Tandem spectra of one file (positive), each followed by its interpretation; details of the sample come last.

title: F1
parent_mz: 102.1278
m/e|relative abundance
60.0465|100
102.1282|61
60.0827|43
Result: Best ion formula, uncertain: C6H16N+. Some main peaks are unassigned, so the spectrum may be mixed. Observed at 4.3 min.

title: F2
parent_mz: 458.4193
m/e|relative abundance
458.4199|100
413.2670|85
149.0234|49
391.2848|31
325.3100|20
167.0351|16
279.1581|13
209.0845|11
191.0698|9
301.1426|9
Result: Best ion formula, uncertain: C27H56NO4+. This scan alone may not settle the call. Observed at 5.0 min.

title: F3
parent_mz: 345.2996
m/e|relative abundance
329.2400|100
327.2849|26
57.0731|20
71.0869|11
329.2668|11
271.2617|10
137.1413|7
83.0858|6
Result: Composition C20H41O4+; not identified further. This scan alone may not settle the call. Some main peaks are unassigned, so the spectrum may be mixed. Observed at 3.1 min.

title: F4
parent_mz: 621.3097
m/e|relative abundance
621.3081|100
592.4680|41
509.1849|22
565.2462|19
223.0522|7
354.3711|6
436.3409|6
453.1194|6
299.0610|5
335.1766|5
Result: Likely formula C33H50O7P2 ([M+H]+, ion C33H51O7P2+). This scan alone may not settle the call. Estimated probability 0.86. Observed at 5.0 min.
Assigned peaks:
  621.3081 = precursor
  565.2462 = C29H43O7P2+ loss of C4H8
  509.1849 = C25H35O7P2+
  453.1194 = C21H27O7P2+
  223.0522 = C11H12O3P+
Ranked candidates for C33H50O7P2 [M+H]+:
  CC(C)(C)c1ccc(OP2OCC3(CO2)COP(=O)(Oc2ccc(C(C)(C)C)cc2C(C)(C)C)OC3)c(C(C)(C)C)c1: 29%
  CC(C)(C)c1ccc(OP2(=O)OCC3(CO2)COP(=O)(c2ccc(C(C)(C)C)cc2C(C)(C)C)OC3)c(C(C)(C)C)c1 (in silico): 3%
  none of these: 68%

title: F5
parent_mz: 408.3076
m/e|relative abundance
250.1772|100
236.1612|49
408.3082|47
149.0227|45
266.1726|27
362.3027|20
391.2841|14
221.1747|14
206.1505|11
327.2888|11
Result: Best ion formula, uncertain: C24H42NO4+. This scan alone may not settle the call. Observed at 3.3 min.

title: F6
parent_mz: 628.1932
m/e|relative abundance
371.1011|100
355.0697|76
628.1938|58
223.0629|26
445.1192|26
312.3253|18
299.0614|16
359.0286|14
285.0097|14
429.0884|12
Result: Reads as siloxane background ion. Estimated probability 0.95. Observed at 4.1 min.

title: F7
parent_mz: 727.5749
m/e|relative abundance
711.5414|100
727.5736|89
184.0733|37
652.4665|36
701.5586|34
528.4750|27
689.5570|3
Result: Likely formula C41H79N2O6P ([M+H]+, ion C41H80N2O6P+). Estimated probability 0.78. Observed at 5.6 min.
Assigned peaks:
  727.5736 = precursor
  711.5414 = C40H76N2O6P+ loss of CH4
  701.5586 = C39H78N2O6P+ loss of C2H2
  528.4750 = C35H62NO2+
  184.0733 = C5H15NO4P+

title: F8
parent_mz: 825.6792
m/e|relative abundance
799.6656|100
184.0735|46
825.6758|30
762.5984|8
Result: Tentatively the lipid SM 43:3;O2 (C48H93N2O6P, [M+H]+). This scan alone may not settle the call. Estimated probability 0.66. Observed at 7.7 min.
Assigned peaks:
  825.6758 = precursor
  799.6656 = C46H92N2O6P+ loss of C2H2
  184.0735 = C5H15NO4P+

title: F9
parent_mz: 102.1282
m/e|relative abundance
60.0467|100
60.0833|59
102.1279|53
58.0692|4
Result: Best ion formula, uncertain: C6H16N+. Some main peaks are unassigned, so the spectrum may be mixed. Observed at 3.4 min.

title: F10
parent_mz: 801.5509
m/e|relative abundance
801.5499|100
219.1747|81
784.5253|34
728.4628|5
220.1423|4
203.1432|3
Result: [M+NH4]+ of C48H69N3O6; best candidate, uncertain: Irganox 3114, CC(C)(C)c1cc(Cn2c(=O)n(Cc3cc(C(C)(C)C)c(O)c(C(C)(C)C)c3)c(=O)n(Cc3cc(C(C)(C)C)c(O)c(C(C)(C)C)c3)c2=O)cc(C(C)(C)C)c1O. Class: Benzene and substituted derivatives. Estimated probability 0.66. Observed at 5.8 min.
Assigned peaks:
  801.5499 = precursor
  784.5253 = C48H70N3O6+ loss of NH3
  728.4628 = C44H62N3O6+ loss of C4H11N
  219.1747 = C15H23O+
Ranked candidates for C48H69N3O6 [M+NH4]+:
  Irganox 3114, CC(C)(C)c1cc(Cn2c(=O)n(Cc3cc(C(C)(C)C)c(O)c(C(C)(C)C)c3)c(=O)n(Cc3cc(C(C)(C)C)c(O)c(C(C)(C)C)c3)c2=O)cc(C(C)(C)C)c1O: 66%
  none of these: 34%

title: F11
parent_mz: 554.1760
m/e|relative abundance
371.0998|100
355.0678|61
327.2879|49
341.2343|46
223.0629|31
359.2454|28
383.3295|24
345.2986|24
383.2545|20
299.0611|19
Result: Best ion formula, uncertain: C26H30FN3NaO6S+. This scan alone may not settle the call. Observed at 3.2 min.

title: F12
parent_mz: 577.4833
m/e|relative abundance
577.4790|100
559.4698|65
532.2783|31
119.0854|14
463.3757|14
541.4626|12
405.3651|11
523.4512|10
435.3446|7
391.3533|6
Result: Best ion formula, uncertain: C36H65O5+. This scan alone may not settle the call. Estimated probability 0.74. Observed at 3.4 min.
Assigned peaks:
  577.4790 = precursor
  559.4698 = C36H63O4+ loss of H2O
  541.4626 = C36H61O3+ loss of 2 H2O
  523.4512 = C36H59O2+ loss of 3 H2O
  463.3757 = C29H51O4+
  435.3446 = C27H47O4+
  119.0854 = C9H11+

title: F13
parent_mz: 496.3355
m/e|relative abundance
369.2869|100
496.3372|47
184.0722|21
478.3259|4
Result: Ranked ion formulas (unconfirmed): C24H51NO7P+ (88% of fragment height). Observed at 3.2 min.

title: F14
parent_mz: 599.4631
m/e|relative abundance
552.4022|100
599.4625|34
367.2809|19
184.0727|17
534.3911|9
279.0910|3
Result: Best ion formula, uncertain: C36H64NaO5+. This ion alone may not settle the call. Some main peaks are unassigned, so the spectrum may be mixed. Observed at 3.5 min.

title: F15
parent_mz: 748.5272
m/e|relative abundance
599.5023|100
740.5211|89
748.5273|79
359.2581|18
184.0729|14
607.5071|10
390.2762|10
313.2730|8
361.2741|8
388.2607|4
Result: Composition C43H75NO7P+; not identified further. Class: Glycerophospholipids. This scan alone may not settle the call. Estimated probability 0.94. Observed at 6.5 min.
Assigned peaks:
  748.5273 = precursor
  607.5071 = C41H67O3+
  599.5023 = C39H67O4+
  361.2741 = C23H37O3+
  359.2581 = C23H35O3+
  313.2730 = C19H37O3+
  184.0729 = C5H15NO4P+

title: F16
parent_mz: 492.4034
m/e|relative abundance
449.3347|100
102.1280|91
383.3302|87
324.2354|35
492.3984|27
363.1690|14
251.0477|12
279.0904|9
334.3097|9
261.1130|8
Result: Best ion formula, uncertain: C30H54NO4+. This scan alone may not settle the call. Estimated probability 0.77. Observed at 3.6 min.
Assigned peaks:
  492.3984 = precursor
  383.3302 = C27H43O+
  334.3097 = C22H40NO+
  102.1280 = C6H16N+

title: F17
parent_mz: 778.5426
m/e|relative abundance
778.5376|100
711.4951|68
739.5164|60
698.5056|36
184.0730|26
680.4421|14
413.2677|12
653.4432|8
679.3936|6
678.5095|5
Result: Best ion formula, uncertain: C44H77NO8P+. This scan alone may not settle the call. Estimated probability 0.71. Observed at 5.4 min.
Assigned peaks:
  778.5376 = precursor
  739.5164 = C41H74NO8P+•
  711.4951 = C40H72O8P+ loss of C4H5N
  698.5056 = C43H71O5P+•
  680.4421 = C41H63NO5P+ loss of C3H14O3
  653.4432 = C36H64NO7P+•
  184.0730 = C5H15NO4P+

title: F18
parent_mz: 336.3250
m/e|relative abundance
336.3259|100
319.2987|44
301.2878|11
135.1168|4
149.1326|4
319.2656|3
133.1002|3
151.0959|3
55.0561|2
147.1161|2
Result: Best ion formula, uncertain: C22H42NO+. Estimated probability 0.80. Observed at 4.2 min.
Assigned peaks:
  336.3259 = precursor
  319.2987 = C22H39O+ loss of NH3
  301.2878 = C22H37+ loss of H2O + NH3
  149.1326 = C11H17+
  147.1161 = C11H15+
  135.1168 = C10H15+
  133.1002 = C10H13+

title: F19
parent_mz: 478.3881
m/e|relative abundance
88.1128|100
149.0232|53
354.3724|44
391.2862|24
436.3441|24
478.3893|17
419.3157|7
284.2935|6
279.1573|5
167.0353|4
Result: Best ion formula, uncertain: C29H52NO4+. Estimated probability 0.83. Observed at 5.0 min.
Assigned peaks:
  478.3893 = precursor
  436.3441 = C26H46NO4+ loss of C3H6
  419.3157 = C26H43O4+ loss of C3H9N
  391.2862 = C24H39O4+ loss of C5H13N
  354.3724 = C23H48NO+
  284.2935 = C18H38NO+
  279.1573 = C16H23O4+
  149.0232 = C8H5O3+
  88.1128 = C5H14N+

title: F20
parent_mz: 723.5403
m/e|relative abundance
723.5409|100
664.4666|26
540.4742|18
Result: Tentatively the lipid SM 34:2;O2 (C39H77N2O6P, [M+Na]+). Estimated probability 0.56. Observed at 5.3 min.
Assigned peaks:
  723.5409 = precursor
  664.4666 = C36H68NNaO6P+ loss of C3H9N

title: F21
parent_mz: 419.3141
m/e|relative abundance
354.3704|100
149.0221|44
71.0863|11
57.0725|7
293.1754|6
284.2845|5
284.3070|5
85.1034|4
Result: Composition C26H43O4+; not identified further. This scan alone may not settle the call. Some main peaks are unassigned, so the spectrum may be mixed. Observed at 5.0 min.

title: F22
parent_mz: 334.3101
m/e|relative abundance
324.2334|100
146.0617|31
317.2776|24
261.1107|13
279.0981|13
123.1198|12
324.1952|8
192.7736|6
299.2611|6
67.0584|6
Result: Composition C22H40NO+; not identified further. This scan alone may not settle the call. Some main peaks are unassigned, so the spectrum may be mixed. Observed at 3.6 min.

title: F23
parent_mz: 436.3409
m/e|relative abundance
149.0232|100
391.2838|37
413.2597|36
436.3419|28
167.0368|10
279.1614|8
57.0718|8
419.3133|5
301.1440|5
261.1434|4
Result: Likely formula C26H42O4 ([M+NH4]+, ion C26H46NO4+). Class: Benzene and substituted derivatives. This scan alone may not settle the call. Estimated probability 0.88. Observed at 5.2 min.
Assigned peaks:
  436.3419 = precursor
  419.3133 = C26H43O4+ loss of NH3
  391.2838 = C24H39O4+ loss of C2H7N
  149.0232 = C8H5O3+

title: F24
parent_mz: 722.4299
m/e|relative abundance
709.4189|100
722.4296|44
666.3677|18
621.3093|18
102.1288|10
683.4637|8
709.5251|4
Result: Precursor loses C4H8 to 666.3677. Low-mass fragments fit 102.1288 C6H16N+. Observed at 5.0 min.

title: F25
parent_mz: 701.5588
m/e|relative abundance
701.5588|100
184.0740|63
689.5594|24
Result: Likely formula C39H77N2O6P ([M+H]+, ion C39H78N2O6P+). Class: Sphingolipids. Estimated probability 0.93. Observed at 5.6 min.
Assigned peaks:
  701.5588 = precursor
  184.0740 = C5H15NO4P+

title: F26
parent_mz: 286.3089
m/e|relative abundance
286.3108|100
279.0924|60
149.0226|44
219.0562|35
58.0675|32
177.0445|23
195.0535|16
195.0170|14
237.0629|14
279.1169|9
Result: No annotation. Observed at 4.0 min.

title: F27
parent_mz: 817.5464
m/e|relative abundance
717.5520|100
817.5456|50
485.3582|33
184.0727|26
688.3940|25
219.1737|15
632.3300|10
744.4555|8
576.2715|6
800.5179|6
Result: Best ion formula, uncertain: C48H73N4O7+. This scan alone may not settle the call. Estimated probability 0.64. Observed at 5.1 min.
Assigned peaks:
  817.5456 = precursor
  800.5179 = C48H70N3O7+ loss of NH3
  744.4555 = C44H62N3O7+ loss of C4H11N
  717.5520 = C46H73N2O4+ loss of C2N2O3
  688.3940 = C40H54N3O7+
  632.3300 = C36H46N3O7+
  576.2715 = C32H38N3O7+
  485.3582 = C26H49N2O6+
  219.1737 = C15H23O+

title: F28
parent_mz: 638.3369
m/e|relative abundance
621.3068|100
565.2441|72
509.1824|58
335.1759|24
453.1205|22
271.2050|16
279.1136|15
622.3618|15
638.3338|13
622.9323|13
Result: Best ion formula, uncertain: C33H54NO7P2+. Estimated probability 0.59. Observed at 4.7 min.
Assigned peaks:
  638.3338 = precursor
  621.3068 = C33H51O7P2+ loss of NH3
  565.2441 = C29H43O7P2+ loss of C4H11N
  509.1824 = C25H35O7P2+
  453.1205 = C21H27O7P2+
  271.2050 = C19H27O+
Ranked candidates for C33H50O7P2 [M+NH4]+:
  CC(C)(C)c1ccc(OP2OCC3(CO2)COP(=O)(Oc2ccc(C(C)(C)C)cc2C(C)(C)C)OC3)c(C(C)(C)C)c1: 39%
  none of these: 61%

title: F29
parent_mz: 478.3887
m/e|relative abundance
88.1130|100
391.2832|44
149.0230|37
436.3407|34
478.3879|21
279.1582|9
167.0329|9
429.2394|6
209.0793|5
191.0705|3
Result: Best ion formula, uncertain: C29H52NO4+. Estimated probability 0.83. Observed at 3.5 min.
Assigned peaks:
  478.3879 = precursor
  436.3407 = C26H46NO4+ loss of C3H6
  391.2832 = C24H39O4+ loss of C5H13N
  279.1582 = C16H23O4+
  209.0793 = C11H13O4+
  167.0329 = C8H7O4+
  149.0230 = C8H5O3+
  88.1130 = C5H14N+

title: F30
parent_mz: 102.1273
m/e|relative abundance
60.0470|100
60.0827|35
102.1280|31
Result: Best ion formula, uncertain: C6H16N+. Some main peaks are unassigned, so the spectrum may be mixed. Observed at 5.3 min.

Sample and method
Study design: Human plasma lipidomics after dietary interventions: a saturated versus monounsaturated fat diet for 4 weeks, or overfeeding for 2 weeks. Runs are mostly individual plasma samples plus reference pooled samples.
Run type: pooled QC
Study: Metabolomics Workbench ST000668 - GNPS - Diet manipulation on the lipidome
